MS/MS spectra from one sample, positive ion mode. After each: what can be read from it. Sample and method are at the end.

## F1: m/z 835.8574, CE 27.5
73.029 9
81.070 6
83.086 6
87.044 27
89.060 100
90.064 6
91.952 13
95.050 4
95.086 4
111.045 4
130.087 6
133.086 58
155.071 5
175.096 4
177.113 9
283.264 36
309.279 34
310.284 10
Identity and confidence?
Low-mass fragments fit 89.060 C4H9O2+, 87.044 C4H7O2+, 83.086 C6H11+, 81.070 C6H9+, 73.029 C3H5O2+. Commonly read as 89.060 (polyethylene glycol unit), though other structures fit. RT 197 s.

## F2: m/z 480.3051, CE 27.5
60.081 5 C3H10N+
62.061 3
69.070 1
71.073 1
81.070 2
83.086 1
86.097 30 C5H12N+
91.953 2
95.086 1
97.102 1
104.107 100 C5H14NO+
125.000 11 C2H6O4P+
155.011 1
181.027 19 C5H10O5P+
184.074 29 C5H15NO4P+
240.100 21 C8H19NO5P+
308.295 1
339.290 19 C21H39O3+ (loss of C2H8NO4P)
Identity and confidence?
Ion formula C23H47NO7P+; adduct and structure open. Class: Glycerophospholipids. This scan alone may not settle the call. (p = 0.98) The spectrum may be mixed. RT 209 s.

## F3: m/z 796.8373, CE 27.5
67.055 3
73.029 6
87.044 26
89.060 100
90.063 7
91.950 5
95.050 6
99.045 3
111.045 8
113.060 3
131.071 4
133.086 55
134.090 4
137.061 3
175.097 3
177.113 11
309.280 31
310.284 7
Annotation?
Low-mass fragments fit 89.060 C4H9O2+, 87.044 C4H7O2+, 73.029 C3H5O2+. Commonly read as 89.060 (polyethylene glycol unit), though other structures fit. The spectrum may be mixed. RT 203 s.

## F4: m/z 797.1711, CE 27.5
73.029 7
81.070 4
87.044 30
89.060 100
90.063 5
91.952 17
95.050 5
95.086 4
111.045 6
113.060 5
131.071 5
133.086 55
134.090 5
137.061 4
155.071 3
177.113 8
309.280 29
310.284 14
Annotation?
Low-mass fragments fit 89.060 C4H9O2+, 87.044 C4H7O2+, 73.029 C3H5O2+. Commonly read as 89.060 (polyethylene glycol unit), though other structures fit. RT 203 s.

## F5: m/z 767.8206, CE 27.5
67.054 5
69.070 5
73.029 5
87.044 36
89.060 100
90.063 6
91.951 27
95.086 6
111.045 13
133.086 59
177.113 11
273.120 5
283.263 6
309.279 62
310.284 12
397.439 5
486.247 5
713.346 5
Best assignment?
Low-mass fragments fit 95.086 C7H11+, 89.060 C4H9O2+, 87.044 C4H7O2+, 69.070 C5H9+, 67.054 C5H7+. Commonly read as 89.060 (polyethylene glycol unit), though other structures fit. The spectrum may be mixed. RT 200 s.

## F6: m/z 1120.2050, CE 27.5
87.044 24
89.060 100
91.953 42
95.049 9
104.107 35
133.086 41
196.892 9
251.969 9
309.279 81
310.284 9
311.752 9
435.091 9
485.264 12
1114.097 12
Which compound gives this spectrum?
Low-mass fragments fit 104.107 C5H14NO+, 89.060 C4H9O2+, 87.044 C4H7O2+. Commonly read as 104.107 (choline), 89.060 (polyethylene glycol unit), though other structures fit. RT 200 s.

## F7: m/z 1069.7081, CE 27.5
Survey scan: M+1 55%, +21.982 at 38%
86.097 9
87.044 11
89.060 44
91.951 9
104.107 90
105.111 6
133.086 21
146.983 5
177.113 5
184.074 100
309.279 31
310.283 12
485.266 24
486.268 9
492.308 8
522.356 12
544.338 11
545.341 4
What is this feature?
Low-mass fragments fit 104.107 C5H14NO+, 89.060 C4H9O2+, 87.044 C4H7O2+, 86.097 C5H12N+. Commonly read as 104.107 (choline), 89.060 (polyethylene glycol unit), though other structures fit. RT 199 s.

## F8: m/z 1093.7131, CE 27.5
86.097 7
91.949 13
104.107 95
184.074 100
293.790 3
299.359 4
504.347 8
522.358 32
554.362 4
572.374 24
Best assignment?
Low-mass fragments fit 104.107 C5H14NO+, 86.097 C5H12N+. Commonly read as 104.107 (choline), though other structures fit. RT 197 s.

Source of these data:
Acquired on: Thermo Q Exactive Orbitrap
This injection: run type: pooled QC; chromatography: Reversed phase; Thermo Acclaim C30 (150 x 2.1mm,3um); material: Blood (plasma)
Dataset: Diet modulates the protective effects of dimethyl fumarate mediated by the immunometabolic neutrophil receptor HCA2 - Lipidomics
